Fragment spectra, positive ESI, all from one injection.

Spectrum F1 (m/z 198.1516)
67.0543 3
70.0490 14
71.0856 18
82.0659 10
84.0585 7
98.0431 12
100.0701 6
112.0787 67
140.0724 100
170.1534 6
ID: Ion formula probably C11H20NO2+. The call may need more than this one scan. Much of the strong signal is not assigned to this ion. It comes off at 62 s.

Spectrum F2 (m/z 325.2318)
84.0808 73 C5H10N+
85.0762 6 C4H9N2+
86.0969 100 C5H12N+
87.1005 7
91.0551 97 C7H7+ benzyl/tropylium
92.0579 6
96.0798 6 C6H10N+
139.0127 5
205.1662 3
233.1642 27 C14H21N2O+ (C7H8 lost)
ID: [M]+ of C21H29N2O, probably Denatonium, CC[N+](CC)(CC(=O)Nc1c(C)cccc1C)Cc1ccccc1. It comes off at 66 s.
Ranked candidates for C21H29N2O [M]+: Denatonium, CC[N+](CC)(CC(=O)Nc1c(C)cccc1C)Cc1ccccc1 (0.89) | none of these (0.11)

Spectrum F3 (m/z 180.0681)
65.0386 7 C5H5+
94.0658 37 C6H8N+ (C3H2O3 lost)
120.0448 4
134.0592 10 C8H8NO+ (CH2O2 lost)
138.0552 6 C7H8NO2+ (C2H2O lost)
162.0553 100 C9H8NO2+ (H2O lost)
ID: Tentatively 3-acetamidobenzoic acid, CC(=O)Nc1cccc(C(=O)O)c1 (C9H9NO3, [M+H]+). It comes off at 71 s.
Ranked candidates for C9H9NO3 [M+H]+: 3-acetamidobenzoic acid, CC(=O)Nc1cccc(C(=O)O)c1 (0.52) | none of these (0.48)

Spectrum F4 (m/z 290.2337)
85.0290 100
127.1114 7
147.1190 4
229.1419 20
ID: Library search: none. Formula candidates: C15H32NO4+ (67% of fragment height). Small ions: 85.0290 C4H5O2+. It comes off at 85 s.

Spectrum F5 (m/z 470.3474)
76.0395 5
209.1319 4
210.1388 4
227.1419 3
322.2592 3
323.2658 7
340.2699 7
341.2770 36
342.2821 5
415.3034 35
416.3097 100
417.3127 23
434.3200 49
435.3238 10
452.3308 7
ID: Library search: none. No confident formula. Precursor loses 2 H2O to 434.3200, 3 H2O to 416.3097. It comes off at 91 s.

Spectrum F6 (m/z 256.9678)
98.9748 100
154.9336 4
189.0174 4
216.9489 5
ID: Likely inorganic or metal-containing ion. This scan alone may not settle the call. It comes off at 101 s.

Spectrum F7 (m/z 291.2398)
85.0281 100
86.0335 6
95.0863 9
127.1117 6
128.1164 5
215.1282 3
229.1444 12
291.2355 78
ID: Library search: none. No confident formula. Small ions: 95.0863 C7H11+, 85.0281 C4H5O2+. It comes off at 112 s.

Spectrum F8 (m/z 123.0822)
81.0694 13 C6H9+ (C2H2O lost)
103.0550 4
123.0799 100 C8H11O+ precursor
ID: Ion formula probably C8H11O+. This scan alone may not settle the call. It comes off at 132 s.
Ranked candidates for C8H10O [M+H]+: 4-Methylanisole, COc1ccc(C)cc1 (0.23) | 3-Methylanisole, COc1cccc(C)c1 (0.06) | (2,3-dimethylcyclopenta-2,4-dien-1-ylidene)methanol, CC1=C(C)C(=CO)C=C1 (0.03) | none of these (0.68)

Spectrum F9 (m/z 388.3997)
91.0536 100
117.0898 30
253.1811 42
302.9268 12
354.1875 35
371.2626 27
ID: Composition C27H50N+; not identified further. This scan alone may not settle the call. It comes off at 153 s.

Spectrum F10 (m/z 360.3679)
74.0501 13
91.0532 72 C7H7+
158.0973 3
162.0650 6
254.1644 9
268.3001 100 C18H38N+ (C7H8 lost)
343.1493 15
360.3645 77 C25H46N+ precursor
ID: [M]+ of C25H46N; a weak lead is Cetalkonium, CCCCCCCCCCCCCCCC[N+](C)(C)Cc1ccccc1 or something close to it. This scan alone may not settle the call. It comes off at 155 s.
Ranked candidates for C25H46N [M]+: Cetalkonium, CCCCCCCCCCCCCCCC[N+](C)(C)Cc1ccccc1 (0.27) | benzyl-ethyl-methyl-pentadecylazanium, CCCCCCCCCCCCCCC[N+](C)(CC)Cc1ccccc1 (0.04) | none of these (0.69)

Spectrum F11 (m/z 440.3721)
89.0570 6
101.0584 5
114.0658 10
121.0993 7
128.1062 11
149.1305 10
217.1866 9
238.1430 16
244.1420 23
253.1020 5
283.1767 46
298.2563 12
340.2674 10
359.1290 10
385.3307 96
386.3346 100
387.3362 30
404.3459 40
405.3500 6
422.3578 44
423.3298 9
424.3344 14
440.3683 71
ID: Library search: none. No confident formula. Precursor loses H2O to 422.3578, 2 H2O to 404.3459, 3 H2O to 386.3346. It comes off at 160 s.

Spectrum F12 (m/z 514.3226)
82.9497 4
83.0850 11 C6H11+
99.0927 4
100.1118 100 C6H14N+
101.1083 6
119.0851 13 C9H11+
120.0868 9
121.0648 4
171.1351 8
177.1612 4
243.2673 5 C16H35O+
415.2065 2
419.2748 9
ID: Ion formula probably C30H44NO6+. This scan alone may not settle the call. It comes off at 166 s.

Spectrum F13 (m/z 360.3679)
71.0472 5
75.0426 3
91.0537 100 C7H7+
95.0870 6
123.0833 3
174.1465 5
183.1143 8
268.2615 8
268.2994 76 C18H38N+ (C7H8 lost)
269.3012 10
286.1284 4
304.2223 5
ID: [M]+ of C25H46N; a weak lead is Cetalkonium, CCCCCCCCCCCCCCCC[N+](C)(C)Cc1ccccc1 or something close to it. This scan alone may not settle the call. It comes off at 171 s.
Ranked candidates for C25H46N [M]+: Cetalkonium, CCCCCCCCCCCCCCCC[N+](C)(C)Cc1ccccc1 (0.44) | benzyl-ethyl-methyl-pentadecylazanium, CCCCCCCCCCCCCCC[N+](C)(CC)Cc1ccccc1 (0.07) | none of these (0.49)

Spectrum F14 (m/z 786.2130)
193.0501 12 C10H9O4+
769.1744 100 C40H33O16+ (NH3 lost)
770.1769 27
786.2029 21 C40H36NO16+ precursor
ID: [M+NH4]+ of C40H32O16, probably O=C1OCCOC(=O)c2ccc(cc2)C(=O)OCCOC(=O)c2ccc(cc2)C(=O)OCCOC(=O)c2ccc(cc2)C(=O)OCCOC(=O)c2ccc1cc2. It comes off at 174 s.
Ranked candidates for C40H32O16 [M+NH4]+: O=C1OCCOC(=O)c2ccc(cc2)C(=O)OCCOC(=O)c2ccc(cc2)C(=O)OCCOC(=O)c2ccc(cc2)C(=O)OCCOC(=O)c2ccc1cc2 (0.72) | none of these (0.28)

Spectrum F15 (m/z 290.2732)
85.0267 19
88.0764 47 C4H10NO+
130.0730 17
171.9702 5
242.2467 100 C15H32NO+ (CH4O2 lost)
ID: C16H36NO3+; most likely C16H35NO3 as [M+H]+. No structure assigned. This scan alone may not settle the call. It comes off at 175 s.
Ranked candidates: hydroxyhexadecanoate, CCCCCCCCCCCCCCC(O)C(=O)O as [M+NH4]+ (0.10) | 16-hydroxypalmitic acid, O=C(O)CCCCCCCCCCCCCCCO as [M+NH4]+ (0.03) | N,N-bis(2-hydroxyethyl)dodecan-1-amine oxide, CCCCCCCCCCCC[N+]([O-])(CCO)CCO as [M+H]+ (0.03) | none of these (0.84)

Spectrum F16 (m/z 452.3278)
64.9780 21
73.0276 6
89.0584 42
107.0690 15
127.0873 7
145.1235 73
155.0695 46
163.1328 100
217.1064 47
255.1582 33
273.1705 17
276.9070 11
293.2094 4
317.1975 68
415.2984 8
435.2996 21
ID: Composition C22H46NO8+; not identified further. This scan alone may not settle the call. It comes off at 176 s.

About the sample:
MS platform: 6560 Q-TOF LC/MS
Study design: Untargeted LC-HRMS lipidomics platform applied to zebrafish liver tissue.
Sample metadata: run type: pooled QC
Data set: Lipidomics of zebrafish liver tissues
Accession: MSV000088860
